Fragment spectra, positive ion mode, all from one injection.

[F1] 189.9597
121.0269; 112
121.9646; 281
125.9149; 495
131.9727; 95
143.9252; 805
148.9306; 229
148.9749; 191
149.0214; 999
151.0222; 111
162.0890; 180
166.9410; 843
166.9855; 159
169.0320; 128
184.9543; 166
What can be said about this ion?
Reads as inorganic or metal-containing ion. Confidence 0.80. Retention time: 15.9 min.

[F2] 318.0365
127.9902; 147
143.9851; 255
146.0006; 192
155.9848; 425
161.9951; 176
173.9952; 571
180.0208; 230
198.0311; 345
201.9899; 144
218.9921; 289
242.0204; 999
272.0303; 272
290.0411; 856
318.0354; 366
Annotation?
Reads as iron adduct ion (FeC11H18O7+). Confidence 0.90. Retention time: 15.9 min.

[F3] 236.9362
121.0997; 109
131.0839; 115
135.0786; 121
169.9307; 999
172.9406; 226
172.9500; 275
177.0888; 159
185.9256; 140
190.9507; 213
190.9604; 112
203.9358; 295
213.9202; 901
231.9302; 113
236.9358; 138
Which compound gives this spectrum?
Reads as inorganic or metal-containing ion. Confidence 0.80. Retention time: 16.0 min.

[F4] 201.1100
123.0789; 191 "C8H11O+ (loss of C2H6O3)"
123.1152; 50 "C9H15+ (loss of CH2O4)"
129.0530; 999 "C6H9O3+ (loss of C4H8O)"
131.9726; 158
132.9572; 92
135.9438; 117
137.0943; 48 "C9H13O+ (loss of CH2O2 + H2O)"
147.0633; 601 "C6H11O4+ (loss of C4H6)"
151.0733; 70 "C9H11O2+ (loss of CH6O2)"
153.9539; 75
155.9727; 182
177.9542; 151
183.0992; 191 "C10H15O3+ (loss of H2O)"
201.1093; 324 "precursor"
What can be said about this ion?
Ion C10H17O4+, likely [M+H]+ of C10H16O4; structure open. Confidence 0.85. Retention time: 15.8 min.

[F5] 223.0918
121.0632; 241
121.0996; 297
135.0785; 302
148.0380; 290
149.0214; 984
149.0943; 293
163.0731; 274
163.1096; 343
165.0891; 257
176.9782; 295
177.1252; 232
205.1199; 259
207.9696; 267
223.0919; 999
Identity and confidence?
The ion is C10H16NaO4+. Another ion of the same compound would help confirm this. Retention time: 15.9 min.

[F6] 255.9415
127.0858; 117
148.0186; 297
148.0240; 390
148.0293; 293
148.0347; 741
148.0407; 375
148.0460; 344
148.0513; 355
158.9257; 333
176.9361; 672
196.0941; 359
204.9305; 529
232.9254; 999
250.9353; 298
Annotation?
Reads as inorganic or metal-containing ion. Confidence 0.80. Retention time: 16.0 min.

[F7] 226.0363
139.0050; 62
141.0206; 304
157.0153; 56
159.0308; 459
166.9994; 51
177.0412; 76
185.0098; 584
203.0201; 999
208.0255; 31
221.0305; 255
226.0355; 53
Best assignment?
Reads as calcium adduct ion (CaC8H12NO4+). Confidence 0.88. Retention time: 15.9 min.

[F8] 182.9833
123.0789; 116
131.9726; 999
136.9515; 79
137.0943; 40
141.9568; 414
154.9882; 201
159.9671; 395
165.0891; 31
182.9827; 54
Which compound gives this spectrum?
Reads as inorganic or metal-containing ion. Confidence 0.80. Retention time: 15.9 min.

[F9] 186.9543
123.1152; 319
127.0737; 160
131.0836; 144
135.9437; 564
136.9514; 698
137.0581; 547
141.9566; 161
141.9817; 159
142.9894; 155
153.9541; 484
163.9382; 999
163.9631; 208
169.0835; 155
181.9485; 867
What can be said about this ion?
Reads as inorganic or metal-containing ion. Confidence 0.80. Retention time: 15.9 min.

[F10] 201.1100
123.0789; 139 "C8H11O+ (loss of C2H6O3)"
129.0530; 999 "C6H9O3+ (loss of C4H8O)"
131.9727; 138
132.9572; 124
135.9439; 95
137.0943; 57 "C9H13O+ (loss of CH2O2 + H2O)"
141.9567; 48
147.0634; 578 "C6H11O4+ (loss of C4H6)"
151.0733; 70 "C9H11O2+ (loss of CH6O2)"
153.9541; 73
155.9727; 175
177.9540; 131
183.0993; 209 "C10H15O3+ (loss of H2O)"
201.1093; 329 "precursor"
Which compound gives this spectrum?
Ion C10H17O4+, likely [M+H]+ of C10H16O4; structure open. Confidence 0.86. Retention time: 15.9 min.

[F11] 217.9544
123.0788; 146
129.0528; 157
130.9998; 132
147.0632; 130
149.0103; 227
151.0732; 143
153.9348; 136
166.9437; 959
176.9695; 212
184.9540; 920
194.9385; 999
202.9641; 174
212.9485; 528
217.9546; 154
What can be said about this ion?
Reads as inorganic or metal-containing ion. Confidence 0.80. Retention time: 15.8 min.

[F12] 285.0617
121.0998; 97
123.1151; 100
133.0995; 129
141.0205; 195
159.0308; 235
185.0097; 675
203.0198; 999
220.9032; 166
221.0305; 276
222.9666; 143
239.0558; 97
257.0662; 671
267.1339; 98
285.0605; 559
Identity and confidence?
Reads as metal adduct ion. Confidence 0.62. Retention time: 15.9 min.

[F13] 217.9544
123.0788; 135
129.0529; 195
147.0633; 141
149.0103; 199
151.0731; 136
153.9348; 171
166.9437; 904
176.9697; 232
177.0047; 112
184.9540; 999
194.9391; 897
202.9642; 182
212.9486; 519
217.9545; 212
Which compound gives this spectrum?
Reads as inorganic or metal-containing ion. Confidence 0.80. Retention time: 15.9 min.

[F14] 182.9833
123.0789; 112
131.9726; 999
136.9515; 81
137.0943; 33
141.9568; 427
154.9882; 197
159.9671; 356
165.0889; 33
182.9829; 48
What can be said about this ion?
Reads as inorganic or metal-containing ion. Confidence 0.80. Retention time: 16.0 min.

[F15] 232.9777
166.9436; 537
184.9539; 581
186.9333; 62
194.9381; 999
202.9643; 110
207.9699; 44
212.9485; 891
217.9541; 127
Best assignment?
Reads as inorganic or metal-containing ion. Confidence 0.80. Retention time: 16.0 min.

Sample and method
MS platform: Orbitrap Fusion
Preparation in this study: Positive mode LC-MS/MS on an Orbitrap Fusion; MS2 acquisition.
Method: positive mode, MS2, Orbitrap Fusion
Study: DOM Interlab-LCMS 2021 - lab20
